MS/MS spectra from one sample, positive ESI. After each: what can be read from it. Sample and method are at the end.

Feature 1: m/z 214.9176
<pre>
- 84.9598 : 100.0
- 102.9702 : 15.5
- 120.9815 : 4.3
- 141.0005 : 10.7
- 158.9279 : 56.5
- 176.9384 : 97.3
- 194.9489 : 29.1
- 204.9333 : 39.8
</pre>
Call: Likely inorganic or metal-containing ion. (p = 0.80). tR 5 s.

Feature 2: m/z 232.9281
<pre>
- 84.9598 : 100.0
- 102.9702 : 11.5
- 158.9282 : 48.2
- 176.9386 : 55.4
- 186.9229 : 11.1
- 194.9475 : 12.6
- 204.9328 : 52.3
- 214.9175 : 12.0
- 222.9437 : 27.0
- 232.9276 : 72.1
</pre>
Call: Likely inorganic or metal-containing ion. (p = 0.80). tR 3 s.

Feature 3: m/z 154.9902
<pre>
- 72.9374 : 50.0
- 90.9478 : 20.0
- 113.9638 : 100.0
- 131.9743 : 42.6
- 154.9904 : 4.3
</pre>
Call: Likely inorganic or metal-containing ion. (p = 0.80). tR 9 s.

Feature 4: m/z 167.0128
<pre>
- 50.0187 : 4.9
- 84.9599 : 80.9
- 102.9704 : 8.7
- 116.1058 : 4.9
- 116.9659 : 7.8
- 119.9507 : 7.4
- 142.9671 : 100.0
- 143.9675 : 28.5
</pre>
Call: Likely inorganic or metal-containing ion. (p = 0.80). tR 5 s.

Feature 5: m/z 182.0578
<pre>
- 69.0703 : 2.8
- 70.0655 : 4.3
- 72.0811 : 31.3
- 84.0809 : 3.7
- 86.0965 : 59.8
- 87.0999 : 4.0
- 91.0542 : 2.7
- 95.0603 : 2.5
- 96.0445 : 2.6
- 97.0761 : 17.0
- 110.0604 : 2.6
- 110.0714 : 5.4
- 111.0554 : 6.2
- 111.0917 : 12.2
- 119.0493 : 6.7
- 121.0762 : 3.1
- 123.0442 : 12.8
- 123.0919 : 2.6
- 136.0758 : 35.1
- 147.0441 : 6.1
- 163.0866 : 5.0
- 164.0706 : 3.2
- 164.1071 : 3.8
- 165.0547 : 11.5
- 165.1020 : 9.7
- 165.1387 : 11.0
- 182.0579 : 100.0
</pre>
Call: Best ion formula, uncertain: C7H13KNO2+. Another ion of the same compound would help confirm this. (p = 0.80). tR 17 s.
Peak formulas, by exact mass: 182.0579 precursor; 110.0604 C6H8NO+ (loss of CH5KO); 96.0445 C5H6NO+ (loss of C2H7KO); 91.0542 C7H7+ (loss of H6KNO2); 86.0965 C5H12N+ (loss of C2HKO2); 84.0809 C5H10N+ (loss of C2H3KO2); 72.0811 C4H10N+; 70.0655 C4H8N+; 69.0703 C5H9+

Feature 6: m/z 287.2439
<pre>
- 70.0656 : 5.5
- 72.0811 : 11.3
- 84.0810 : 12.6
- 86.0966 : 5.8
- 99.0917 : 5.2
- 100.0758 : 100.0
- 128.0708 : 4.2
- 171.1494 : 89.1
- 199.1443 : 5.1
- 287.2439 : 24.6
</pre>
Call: Likely N1,N12-Diacetylspermine, CC(=O)NCCCNCCCCNCCCNC(C)=O (C14H30N4O2, [M+H]+). (p = 0.72). tR 18 s.
Ranked candidates for C14H30N4O2 [M+H]+: N1,N12-Diacetylspermine, CC(=O)NCCCNCCCCNCCCNC(C)=O (72%); other (28%)
Peak formulas, by exact mass: 287.2439 precursor; 199.1443 C10H19N2O2+ (loss of C4H12N2); 171.1494 C9H19N2O+; 128.0708 C6H10NO2+; 100.0758 C5H10NO+; 99.0917 C5H11N2+; 86.0966 C5H12N+; 84.0810 C5H10N+; 72.0811 C4H10N+; 70.0656 C4H8N+

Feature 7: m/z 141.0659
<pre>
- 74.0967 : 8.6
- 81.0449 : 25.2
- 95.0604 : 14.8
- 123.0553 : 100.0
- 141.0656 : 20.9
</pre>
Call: [M+H]+ of C6H8N2O2; best candidate, uncertain: imidazole propionate, O=C(O)CCc1c[nH]cn1. (p = 0.53). tR 15 s.
Ranked candidates for C6H8N2O2 [M+H]+: imidazole propionate, O=C(O)CCc1c[nH]cn1 (53%); 2-(1,2-dihydropyrazin-2-yl)acetic acid, O=C(O)CC1C=NC=CN1 (5%); other (42%)
Peak formulas, by exact mass: 141.0656 precursor; 123.0553 C6H7N2O+ (loss of H2O); 95.0604 C5H7N2+ (loss of CH2O2); 81.0449 C4H5N2+ (loss of C2H4O2)

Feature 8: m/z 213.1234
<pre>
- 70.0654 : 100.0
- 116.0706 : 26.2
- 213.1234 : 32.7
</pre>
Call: [M+H]+ of C10H16N2O3; probably Pro-Pro, O=C(O)C1CCCN1C(=O)C1CCCN1 or a near isomer. Likely class: Carboxylic acids and derivatives. (p = 0.74). tR 21 s.
Ranked candidates for C10H16N2O3 [M+H]+: Pro-Pro, O=C(O)C1CCCN1C(=O)C1CCCN1 (74%); other (26%)
Peak formulas, by exact mass: 213.1234 precursor; 116.0706 C5H10NO2+ (loss of C5H7NO); 70.0654 C4H8N+

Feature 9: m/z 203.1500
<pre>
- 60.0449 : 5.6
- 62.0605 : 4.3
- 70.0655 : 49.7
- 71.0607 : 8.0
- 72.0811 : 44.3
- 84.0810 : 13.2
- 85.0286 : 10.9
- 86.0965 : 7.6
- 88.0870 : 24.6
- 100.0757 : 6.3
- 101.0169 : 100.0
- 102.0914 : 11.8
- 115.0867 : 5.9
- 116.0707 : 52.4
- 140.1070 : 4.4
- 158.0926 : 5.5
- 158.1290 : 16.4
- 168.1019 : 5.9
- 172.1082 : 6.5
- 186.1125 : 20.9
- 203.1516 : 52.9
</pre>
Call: Likely formula C8H18N4O2 ([M+H]+, ion C8H19N4O2+). (p = 0.95). tR 17 s.
Ranked candidates for C8H18N4O2 [M+H]+: Symmetric dimethylarginine, CN=C(NC)NCCCC(N)C(=O)O (28%); other (72%)
Peak formulas, by exact mass: 203.1516 precursor; 172.1082 C7H14N3O2+ (loss of CH5N); 158.1290 C7H16N3O+ (loss of CH3NO); 158.0926 C6H12N3O2+ (loss of C2H7N); 116.0707 C5H10NO2+ (loss of C3H9N3); 115.0867 C5H11N2O+ (loss of C3H8N2O); 102.0914 C5H12NO+; 100.0757 C5H10NO+; 88.0870 C3H10N3+; 86.0965 C5H12N+; 85.0286 C4H5O2+; 84.0810 C5H10N+; 72.0811 C4H10N+; 71.0607 C3H7N2+; 70.0655 C4H8N+; 62.0605 C2H8NO+; 60.0449 C2H6NO+

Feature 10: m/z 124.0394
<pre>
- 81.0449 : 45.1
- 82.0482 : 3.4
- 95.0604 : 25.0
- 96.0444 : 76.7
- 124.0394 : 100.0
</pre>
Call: Likely formula C6H5NO2 ([M+H]+, ion C6H6NO2+). (p = 0.75). tR 18 s.
Ranked candidates for C6H5NO2 [M+H]+: 5-iminocyclohex-3-ene-1,2-dione, N=C1C=CC(=O)C(=O)C1 (6%); 6-iminocyclohex-3-ene-1,2-dione, N=C1CC=CC(=O)C1=O (6%); other (88%)
Peak formulas, by exact mass: 124.0394 precursor; 96.0444 C5H6NO+ (loss of CO)

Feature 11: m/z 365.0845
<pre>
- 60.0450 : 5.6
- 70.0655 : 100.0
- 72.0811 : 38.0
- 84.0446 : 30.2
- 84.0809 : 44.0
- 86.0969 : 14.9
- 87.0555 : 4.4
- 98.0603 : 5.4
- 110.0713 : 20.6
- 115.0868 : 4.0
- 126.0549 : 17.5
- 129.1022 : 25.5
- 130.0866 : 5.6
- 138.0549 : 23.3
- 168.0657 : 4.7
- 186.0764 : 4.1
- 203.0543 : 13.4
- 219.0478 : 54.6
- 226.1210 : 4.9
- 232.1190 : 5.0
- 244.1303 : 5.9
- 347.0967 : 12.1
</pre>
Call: Fragments with one fitting formula: 138.0549 C7H8NO2+, 130.0866 C6H12NO2+, 129.1022 C6H13N2O+, 126.0549 C6H8NO2+, 110.0713 C5H8N3+, 98.0603 C5H8NO+, 86.0969 C5H12N+, 84.0809 C5H10N+, 84.0446 C4H6NO+, 72.0811 C4H10N+, 70.0655 C4H8N+, 60.0450 C2H6NO+. No formula scored well. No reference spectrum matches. tR 18 s.

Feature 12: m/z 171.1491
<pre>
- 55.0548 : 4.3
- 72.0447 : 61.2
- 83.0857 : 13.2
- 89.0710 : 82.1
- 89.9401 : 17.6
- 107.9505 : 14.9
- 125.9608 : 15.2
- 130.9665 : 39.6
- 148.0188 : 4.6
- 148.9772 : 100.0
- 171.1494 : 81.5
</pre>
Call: Best ion formula, uncertain: C9H19N2O+. tR 4 s.

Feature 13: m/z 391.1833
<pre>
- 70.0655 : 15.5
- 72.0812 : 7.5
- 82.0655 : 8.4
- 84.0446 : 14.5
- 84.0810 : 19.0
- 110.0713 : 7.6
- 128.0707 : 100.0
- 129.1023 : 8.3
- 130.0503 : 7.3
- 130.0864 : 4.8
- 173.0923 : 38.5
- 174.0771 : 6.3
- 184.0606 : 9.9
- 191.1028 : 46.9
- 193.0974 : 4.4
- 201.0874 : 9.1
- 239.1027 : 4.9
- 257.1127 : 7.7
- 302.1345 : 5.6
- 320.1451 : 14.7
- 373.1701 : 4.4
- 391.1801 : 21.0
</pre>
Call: Tentatively alanyl-gamma-glutamyl-meso-diaminopimelic acid, CC(N)C(=O)NC(CCC(=O)NC(CCCC(N)C(=O)O)C(=O)O)C(=O)O or a related isomer (C15H26N4O8, [M+H]+). (p = 0.61). tR 19 s.
Ranked candidates for C15H26N4O8 [M+H]+: alanyl-gamma-glutamyl-meso-diaminopimelic acid, CC(N)C(=O)NC(CCC(=O)NC(CCCC(N)C(=O)O)C(=O)O)C(=O)O (61%); other (39%)
Peak formulas, by exact mass: 391.1801 precursor; 320.1451 C12H22N3O7+ (loss of C3H5NO); 302.1345 C12H20N3O6+ (loss of C3H7NO2); 257.1127 C11H17N2O5+; 239.1027 C11H15N2O4+; 201.0874 C8H13N2O4+; 193.0974 C10H13N2O2+; 191.1028 C7H15N2O4+; 184.0606 C8H10NO4+; 174.0771 C7H12NO4+; 173.0923 C7H13N2O3+; 130.0864 C6H12NO2+; 130.0503 C5H8NO3+; 129.1023 C6H13N2O+; 128.0707 C6H10NO2+; 110.0713 C5H8N3+; 84.0810 C5H10N+; 84.0446 C4H6NO+; 82.0655 C5H8N+; 72.0812 C4H10N+; 70.0655 C4H8N+

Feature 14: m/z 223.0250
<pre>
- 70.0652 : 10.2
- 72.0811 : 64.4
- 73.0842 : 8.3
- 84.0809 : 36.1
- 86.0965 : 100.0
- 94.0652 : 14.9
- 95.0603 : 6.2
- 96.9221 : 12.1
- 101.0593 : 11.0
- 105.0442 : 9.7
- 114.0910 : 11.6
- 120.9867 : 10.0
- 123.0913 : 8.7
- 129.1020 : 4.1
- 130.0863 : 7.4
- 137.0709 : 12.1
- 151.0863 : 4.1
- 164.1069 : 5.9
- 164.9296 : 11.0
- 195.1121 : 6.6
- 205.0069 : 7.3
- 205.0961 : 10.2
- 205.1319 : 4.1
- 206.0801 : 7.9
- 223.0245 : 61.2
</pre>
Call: Fragments with one fitting formula: 105.0442 C6H5N2+, 95.0603 C5H7N2+. No formula scored well. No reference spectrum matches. tR 16 s.

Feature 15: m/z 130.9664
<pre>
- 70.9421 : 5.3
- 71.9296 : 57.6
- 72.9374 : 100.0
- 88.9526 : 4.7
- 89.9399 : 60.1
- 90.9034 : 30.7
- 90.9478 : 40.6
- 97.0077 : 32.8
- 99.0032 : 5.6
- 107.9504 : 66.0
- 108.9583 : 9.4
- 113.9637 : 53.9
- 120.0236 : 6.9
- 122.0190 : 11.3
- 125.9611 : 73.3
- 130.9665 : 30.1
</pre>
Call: Likely iron adduct ion: FeC2H5NO2+. (p = 0.97). tR 4 s.

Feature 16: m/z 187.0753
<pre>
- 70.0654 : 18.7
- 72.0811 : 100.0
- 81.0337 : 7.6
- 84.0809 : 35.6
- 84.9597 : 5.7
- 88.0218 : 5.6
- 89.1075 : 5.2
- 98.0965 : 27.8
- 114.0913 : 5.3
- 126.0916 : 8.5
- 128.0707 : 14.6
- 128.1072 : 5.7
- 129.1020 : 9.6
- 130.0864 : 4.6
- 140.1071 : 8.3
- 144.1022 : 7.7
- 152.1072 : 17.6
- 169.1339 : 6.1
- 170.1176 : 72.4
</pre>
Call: Fragments with one fitting formula: 152.1072 C9H14NO+, 140.1071 C8H14NO+, 126.0916 C7H12NO+, 114.0913 C6H12NO+, 98.0965 C6H12N+, 89.1075 C4H13N2+, 84.0809 C5H10N+, 81.0337 C5H5O+, 72.0811 C4H10N+, 70.0654 C4H8N+. No formula scored well. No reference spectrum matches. tR 13 s.

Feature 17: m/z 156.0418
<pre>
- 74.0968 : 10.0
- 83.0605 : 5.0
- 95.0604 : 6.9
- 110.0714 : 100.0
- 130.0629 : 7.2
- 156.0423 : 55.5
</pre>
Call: Likely inorganic or metal-containing ion. This scan alone may not settle the call. (p = 0.71). tR 14 s.

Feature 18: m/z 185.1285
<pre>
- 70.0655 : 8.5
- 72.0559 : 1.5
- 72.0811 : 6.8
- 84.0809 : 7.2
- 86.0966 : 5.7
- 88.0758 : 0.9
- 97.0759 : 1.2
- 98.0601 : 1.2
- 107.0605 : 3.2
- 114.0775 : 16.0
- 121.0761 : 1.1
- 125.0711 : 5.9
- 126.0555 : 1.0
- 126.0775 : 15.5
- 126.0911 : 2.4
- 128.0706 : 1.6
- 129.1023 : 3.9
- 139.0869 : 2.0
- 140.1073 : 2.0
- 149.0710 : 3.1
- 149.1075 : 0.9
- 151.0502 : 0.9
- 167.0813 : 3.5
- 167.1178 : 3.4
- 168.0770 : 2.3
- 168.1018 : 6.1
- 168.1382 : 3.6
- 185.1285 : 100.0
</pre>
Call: Best ion formula, uncertain: C9H17N2O2+. (p = 0.89). tR 16 s.
Peak formulas, by exact mass: 185.1285 precursor; 168.1018 C9H14NO2+ (loss of NH3); 167.1178 C9H15N2O+ (loss of H2O); 149.1075 C9H13N2+ (loss of 2 H2O); 140.1073 C8H14NO+ (loss of CH3NO); 139.0869 C7H11N2O+ (loss of C2H6O); 129.1023 C6H13N2O+ (loss of C3H4O); 128.0706 C6H10NO2+ (loss of C3H7N); 126.0911 C7H12NO+ (loss of C2H5NO); 126.0555 C6H8NO2+ (loss of C3H9N); 125.0711 C6H9N2O+ (loss of C3H8O); 121.0761 C7H9N2+ (loss of C2H8O2); 107.0605 C6H7N2+ (loss of C3H10O2); 98.0601 C5H8NO+ (loss of C4H9NO); 97.0759 C5H9N2+ (loss of C4H8O2); 88.0758 C4H10NO+ (loss of C5H7NO); 86.0966 C5H12N+ (loss of C4H5NO2); 84.0809 C5H10N+; 72.0811 C4H10N+; 70.0655 C4H8N+

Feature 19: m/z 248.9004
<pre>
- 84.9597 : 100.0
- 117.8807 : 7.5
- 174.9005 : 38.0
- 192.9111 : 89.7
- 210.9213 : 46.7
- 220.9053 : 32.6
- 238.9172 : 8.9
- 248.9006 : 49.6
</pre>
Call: Likely inorganic or metal-containing ion. (p = 0.80). tR 4 s.

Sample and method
Species: Homo sapiens
Acquired on: Q Exactive
Study design: Untargeted LC-MS/MS of saliva from adults with a range of depressive symptoms, lean to obese, to link the oral microbiome and metabolome with obesity, depressive symptoms and inflammation. Saliva was collected at five times across one day. Water blanks and standard mixes were run alongside.
Preparation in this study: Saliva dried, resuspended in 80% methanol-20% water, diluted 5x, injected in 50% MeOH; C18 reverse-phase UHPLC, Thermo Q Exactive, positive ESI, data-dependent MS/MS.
Sample: extract: 80% methanol; time: 10:00 h; material: saliva
Data set: SEED - Saliva Dataset
